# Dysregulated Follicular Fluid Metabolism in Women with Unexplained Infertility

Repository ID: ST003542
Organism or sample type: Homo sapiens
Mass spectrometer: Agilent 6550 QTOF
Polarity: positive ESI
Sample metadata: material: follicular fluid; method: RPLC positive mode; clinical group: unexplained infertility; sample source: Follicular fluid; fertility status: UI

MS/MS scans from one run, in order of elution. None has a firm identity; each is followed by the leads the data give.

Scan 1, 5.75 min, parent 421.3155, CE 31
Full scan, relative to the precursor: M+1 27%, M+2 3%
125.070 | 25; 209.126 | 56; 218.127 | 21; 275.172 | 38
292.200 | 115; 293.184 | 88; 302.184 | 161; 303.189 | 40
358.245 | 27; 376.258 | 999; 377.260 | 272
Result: Losses from the precursor: C2H7N to 376.258. Formula candidates: C23H41N4O3+ (score 0.52, explains 56%). If right, neutral C23H40N4O3, [M+H]+. Assuming C23H41N4O3+: assigned ions: 376.258 C21H34N3O3+, 293.184 C16H25N2O3+, 292.200 C16H26N3O2+. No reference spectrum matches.

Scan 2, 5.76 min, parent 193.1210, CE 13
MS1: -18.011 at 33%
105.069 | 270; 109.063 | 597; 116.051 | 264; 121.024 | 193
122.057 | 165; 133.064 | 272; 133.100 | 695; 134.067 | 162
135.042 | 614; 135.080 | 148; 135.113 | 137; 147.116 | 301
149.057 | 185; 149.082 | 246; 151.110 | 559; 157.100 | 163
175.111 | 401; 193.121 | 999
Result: Composition C12H17O2+; not identified further.

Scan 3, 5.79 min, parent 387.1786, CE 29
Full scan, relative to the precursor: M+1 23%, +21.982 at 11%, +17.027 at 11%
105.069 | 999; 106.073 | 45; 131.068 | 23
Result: Tentatively Cc1ccc(C2OC3COC(c4ccc(C)cc4)OC3C(C(O)CO)O2)cc1 (C22H26O6, [M+H]+). (p = 0.59).
Annotated peaks: m/z 105.069 C8H9+
Chance of each structure for C22H26O6 [M+H]+: Cc1ccc(C2OC3COC(c4ccc(C)cc4)OC3C(C(O)CO)O2)cc1: 0.59; not listed: 0.41

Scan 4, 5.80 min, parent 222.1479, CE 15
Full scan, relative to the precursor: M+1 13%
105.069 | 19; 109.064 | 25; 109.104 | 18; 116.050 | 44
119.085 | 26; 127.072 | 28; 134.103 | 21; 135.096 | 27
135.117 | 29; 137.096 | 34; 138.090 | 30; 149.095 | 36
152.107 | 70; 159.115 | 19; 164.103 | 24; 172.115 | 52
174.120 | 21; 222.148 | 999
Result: Tentative composition C13H20NO2+.

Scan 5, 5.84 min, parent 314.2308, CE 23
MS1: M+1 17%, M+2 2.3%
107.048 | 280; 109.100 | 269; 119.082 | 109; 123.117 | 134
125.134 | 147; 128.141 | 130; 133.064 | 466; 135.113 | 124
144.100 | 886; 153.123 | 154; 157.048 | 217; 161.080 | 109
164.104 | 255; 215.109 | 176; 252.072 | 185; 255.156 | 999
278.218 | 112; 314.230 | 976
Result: Composition C17H32NO4+; not identified further. A better scan would help confirm this. Much of the strong signal is not assigned to this ion.

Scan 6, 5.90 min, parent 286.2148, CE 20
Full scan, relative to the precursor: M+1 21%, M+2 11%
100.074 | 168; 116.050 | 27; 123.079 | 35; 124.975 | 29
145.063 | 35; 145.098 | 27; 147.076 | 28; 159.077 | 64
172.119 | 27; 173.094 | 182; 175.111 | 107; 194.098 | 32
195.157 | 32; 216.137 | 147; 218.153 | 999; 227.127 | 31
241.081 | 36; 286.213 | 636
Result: Tentative composition C19H28NO+. A better scan would help confirm this. (p = 0.85).
Annotated peaks: m/z 173.094 C12H13O+; m/z 175.111 C12H15O+; m/z 216.137 C14H18NO+; m/z 218.153 C14H20NO+; m/z 286.213 C19H28NO+ precursor
Chance of each structure for C19H27NO [M+H]+: Pentazocine, CC(C)=CCN1CCC2(C)c3cc(O)ccc3CC1C2C: 0.24; CC(C)=CCN1C2CCCC(c3cccc(O)c3)(C2)C1C: 0.11; CC(C)=CCN1CCC2(C)c3cc(O)ccc3CCC2C1: 0.04; not listed: 0.61

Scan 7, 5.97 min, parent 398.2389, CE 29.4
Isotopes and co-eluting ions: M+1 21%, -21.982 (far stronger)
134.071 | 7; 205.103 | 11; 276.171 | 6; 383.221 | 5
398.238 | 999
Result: Composition C21H33N3NaO3+; not identified further. Another ion of the same compound would help confirm this.

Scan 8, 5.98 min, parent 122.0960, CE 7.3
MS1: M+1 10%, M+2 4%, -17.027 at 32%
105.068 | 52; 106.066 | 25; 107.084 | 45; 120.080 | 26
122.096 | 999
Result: Composition C8H12N+; not identified further. A better scan would help confirm this.

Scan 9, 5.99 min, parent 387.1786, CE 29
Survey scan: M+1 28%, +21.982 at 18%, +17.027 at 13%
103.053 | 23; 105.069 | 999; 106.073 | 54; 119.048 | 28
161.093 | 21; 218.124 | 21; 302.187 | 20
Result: Tentatively Cc1ccc(C2OC3COC(c4ccc(C)cc4)OC3C(C(O)CO)O2)cc1 (C22H26O6, [M+H]+). A better scan would help confirm this. (p = 0.51).
Annotated peaks: m/z 105.069 C8H9+
Chance of each structure for C22H26O6 [M+H]+: Cc1ccc(C2OC3COC(c4ccc(C)cc4)OC3C(C(O)CO)O2)cc1: 0.51; Cc1ccc(C2OCC(C(O)C(O)C3COC(c4ccc(C)cc4)O3)O2)cc1: 0.03; not listed: 0.46

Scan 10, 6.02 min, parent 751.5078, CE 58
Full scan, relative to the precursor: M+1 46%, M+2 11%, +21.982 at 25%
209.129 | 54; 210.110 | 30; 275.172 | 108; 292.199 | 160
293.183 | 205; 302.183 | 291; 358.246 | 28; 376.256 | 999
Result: Tentative composition C42H67N6O6+. (p = 0.81).
Annotated peaks: m/z 376.256 C21H34N3O3+

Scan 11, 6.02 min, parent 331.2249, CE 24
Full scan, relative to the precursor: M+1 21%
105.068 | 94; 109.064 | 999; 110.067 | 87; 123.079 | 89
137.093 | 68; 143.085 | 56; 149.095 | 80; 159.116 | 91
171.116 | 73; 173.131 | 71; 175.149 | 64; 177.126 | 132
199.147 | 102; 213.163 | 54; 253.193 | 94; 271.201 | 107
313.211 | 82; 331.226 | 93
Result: Tentatively hydroxyprogesterone, CC(=O)C1(O)CCC2C3CCC4=CC(=O)CCC4(C)C3CCC21C (C21H30O3, [M+H]+). (p = 0.55).
Annotated peaks: m/z 105.068 C8H9+; m/z 109.064 C7H9O+; m/z 123.079 C8H11O+; m/z 143.085 C11H11+; m/z 149.095 C10H13O+; m/z 159.116 C12H15+; m/z 171.116 C13H15+; m/z 173.131 C13H17+; m/z 177.126 C12H17O+; m/z 199.147 C15H19+; m/z 213.163 C16H21+; m/z 253.193 C19H25+; m/z 331.226 C21H31O3+ precursor
Chance of each structure for C21H30O3 [M+H]+: hydroxyprogesterone, CC(=O)C1(O)CCC2C3CCC4=CC(=O)CCC4(C)C3CCC21C: 0.55; 16alpha-hydroxyprogesterone, CC(=O)C1C(O)CC2C3CCC4=CC(=O)CCC4(C)C3CCC21C: 0.11; CC(=O)C1CCC2(O)C3CCC4=CC(=O)CCC4(C)C3CCC12C: 0.05; CC(=O)C1(O)CC(C)C2C3CCC4=CC(=O)CCC4C3CCC21C: 0.05; 15beta-Hydroxyprogesterone, CC(=O)C1CC(O)C2C3CCC4=CC(=O)CCC4(C)C3CCC12C: 0.03; not listed: 0.21

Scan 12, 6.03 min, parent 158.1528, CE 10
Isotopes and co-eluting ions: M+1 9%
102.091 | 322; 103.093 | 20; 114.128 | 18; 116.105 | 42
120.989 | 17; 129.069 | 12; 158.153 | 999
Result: Tentative composition C9H20NO+. (p = 0.59).
Annotated peaks: m/z 102.091 C5H12NO+; m/z 114.128 C7H16N+; m/z 158.153 C9H20NO+ precursor

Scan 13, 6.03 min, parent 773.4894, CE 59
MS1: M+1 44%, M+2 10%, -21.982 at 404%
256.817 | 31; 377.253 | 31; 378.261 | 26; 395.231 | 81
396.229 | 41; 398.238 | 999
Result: Tentative composition C42H66N6NaO6+. Another ion of the same compound would help confirm this. (p = 0.79)

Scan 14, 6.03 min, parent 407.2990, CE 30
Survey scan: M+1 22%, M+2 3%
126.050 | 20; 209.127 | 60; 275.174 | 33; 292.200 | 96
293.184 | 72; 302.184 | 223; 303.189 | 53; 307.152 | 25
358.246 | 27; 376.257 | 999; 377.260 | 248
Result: Losses from the precursor: CH5N to 376.257. Formula candidates: C22H39N4O3+ (score 0.20, explains 53%). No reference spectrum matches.

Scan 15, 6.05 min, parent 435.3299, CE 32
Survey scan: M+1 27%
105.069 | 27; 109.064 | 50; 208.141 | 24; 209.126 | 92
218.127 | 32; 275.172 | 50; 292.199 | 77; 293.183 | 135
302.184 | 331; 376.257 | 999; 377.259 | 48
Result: Tentative composition C24H43N4O3+. Another ion of the same compound would help confirm this. (p = 0.87).
Annotated peaks: m/z 109.064 C7H9O+; m/z 209.126 C11H17N2O2+; m/z 292.199 C16H26N3O2+; m/z 293.183 C16H25N2O3+; m/z 376.257 C21H34N3O3+

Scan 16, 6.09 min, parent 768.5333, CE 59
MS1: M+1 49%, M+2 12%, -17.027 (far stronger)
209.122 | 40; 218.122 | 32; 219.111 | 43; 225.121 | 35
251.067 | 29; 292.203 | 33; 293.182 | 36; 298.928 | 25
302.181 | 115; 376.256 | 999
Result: Tentatively CC(C)(C)C(=O)Nc1cc(NC(=O)C(C)(C)C)cc(NC(=O)C(C)(C)C)c1 (C21H33N3O3, [2M+NH4]+). Class: Benzene and substituted derivatives. Another ion of the same compound would help confirm this. (p = 0.65).
Annotated peaks: m/z 219.111 C12H15N2O2+; m/z 302.181 C12H24N5O4+

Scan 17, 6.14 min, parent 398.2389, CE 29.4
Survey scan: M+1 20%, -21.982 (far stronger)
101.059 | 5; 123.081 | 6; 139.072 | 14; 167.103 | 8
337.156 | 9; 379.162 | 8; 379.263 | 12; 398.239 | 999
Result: Composition C21H33N3NaO3+; not identified further. Another ion of the same compound would help confirm this.

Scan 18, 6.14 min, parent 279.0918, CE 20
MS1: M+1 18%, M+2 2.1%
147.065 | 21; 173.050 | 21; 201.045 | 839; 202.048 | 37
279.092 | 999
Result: [M+H]+ of C18H15OP, probably Triphenylphosphine oxide, O=P(c1ccccc1)(c1ccccc1)c1ccccc1. (p = 0.73).
Annotated peaks: m/z 201.045 C12H10OP+ (piece *P(=O)(c1ccccc1)c1ccccc1); m/z 279.092 C18H16OP+ precursor
Chance of each structure for C18H15OP [M+H]+: Triphenylphosphine oxide, O=P(c1ccccc1)(c1ccccc1)c1ccccc1: 0.73; not listed: 0.27

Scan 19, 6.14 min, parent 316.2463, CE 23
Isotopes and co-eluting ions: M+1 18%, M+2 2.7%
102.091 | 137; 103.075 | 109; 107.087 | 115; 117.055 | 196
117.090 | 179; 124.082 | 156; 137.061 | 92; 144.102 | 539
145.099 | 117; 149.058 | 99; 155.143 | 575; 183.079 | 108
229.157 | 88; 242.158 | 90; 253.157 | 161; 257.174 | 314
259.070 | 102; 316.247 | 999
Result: Tentative composition C17H34NO4+.

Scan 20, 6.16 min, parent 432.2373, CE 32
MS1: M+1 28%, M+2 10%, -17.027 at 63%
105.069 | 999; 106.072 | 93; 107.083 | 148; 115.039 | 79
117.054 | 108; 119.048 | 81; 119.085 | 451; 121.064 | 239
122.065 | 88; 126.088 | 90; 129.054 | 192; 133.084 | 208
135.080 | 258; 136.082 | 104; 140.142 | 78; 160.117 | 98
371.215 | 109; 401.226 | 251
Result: Ion C24H34NO6+, likely [M+NH4]+ of C24H30O6; structure open. A better scan would help confirm this. (p = 0.83).
Annotated peaks: m/z 105.069 C8H9+; m/z 115.039 C5H7O3+; m/z 117.054 C5H9O3+; m/z 119.048 C8H7O+; m/z 119.085 C9H11+; m/z 121.064 C8H9O+; m/z 129.054 C6H9O3+; m/z 135.080 C9H11O+

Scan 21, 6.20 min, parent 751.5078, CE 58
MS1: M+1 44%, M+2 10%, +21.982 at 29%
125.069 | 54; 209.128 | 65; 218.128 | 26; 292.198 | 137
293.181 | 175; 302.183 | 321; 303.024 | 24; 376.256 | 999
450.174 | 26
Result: Tentative composition C42H67N6O6+. (p = 0.81)

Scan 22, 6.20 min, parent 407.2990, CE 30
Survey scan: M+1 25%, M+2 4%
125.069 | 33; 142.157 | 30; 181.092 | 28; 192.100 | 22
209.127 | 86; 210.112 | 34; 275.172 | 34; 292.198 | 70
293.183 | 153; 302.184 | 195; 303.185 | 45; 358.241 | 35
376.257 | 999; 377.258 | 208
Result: Losses from the precursor: CH5N to 376.257. Formula candidates: C22H39N4O3+ (score 0.19, explains 42%). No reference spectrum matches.

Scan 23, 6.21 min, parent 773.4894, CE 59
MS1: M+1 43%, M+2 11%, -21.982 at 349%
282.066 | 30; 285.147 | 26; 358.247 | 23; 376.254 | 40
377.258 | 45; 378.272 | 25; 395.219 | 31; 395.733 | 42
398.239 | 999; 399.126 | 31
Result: Tentative composition C42H66N6NaO6+. Another ion of the same compound would help confirm this. (p = 0.79).
Annotated peaks: m/z 377.258 C25H33N2O+

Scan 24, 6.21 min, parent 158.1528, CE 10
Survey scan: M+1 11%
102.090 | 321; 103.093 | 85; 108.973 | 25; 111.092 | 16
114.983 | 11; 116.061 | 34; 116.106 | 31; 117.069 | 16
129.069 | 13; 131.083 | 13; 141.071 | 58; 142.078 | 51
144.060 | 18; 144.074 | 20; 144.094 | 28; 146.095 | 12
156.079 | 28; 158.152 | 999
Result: Ion C9H20NO+, likely [M+H]+ of C9H19NO; structure open. A better scan would help confirm this. (p = 0.81).
Annotated peaks: m/z 102.090 C5H12NO+; m/z 116.106 C6H14NO+; m/z 158.152 C9H20NO+ precursor

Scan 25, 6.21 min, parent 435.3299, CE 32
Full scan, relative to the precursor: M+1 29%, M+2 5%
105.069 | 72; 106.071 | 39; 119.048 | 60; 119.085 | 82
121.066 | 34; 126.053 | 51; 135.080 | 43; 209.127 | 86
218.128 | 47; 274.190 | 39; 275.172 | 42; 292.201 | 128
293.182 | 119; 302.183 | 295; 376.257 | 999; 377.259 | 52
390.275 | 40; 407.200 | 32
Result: Tentative composition C24H43N4O3+. Another ion of the same compound would help confirm this. (p = 0.82).
Annotated peaks: m/z 105.069 C8H9+; m/z 119.048 C8H7O+; m/z 119.085 C9H11+; m/z 135.080 C9H11O+; m/z 209.127 C11H17N2O2+; m/z 218.128 C12H16N3O+; m/z 292.201 C16H26N3O2+; m/z 376.257 C21H34N3O3+
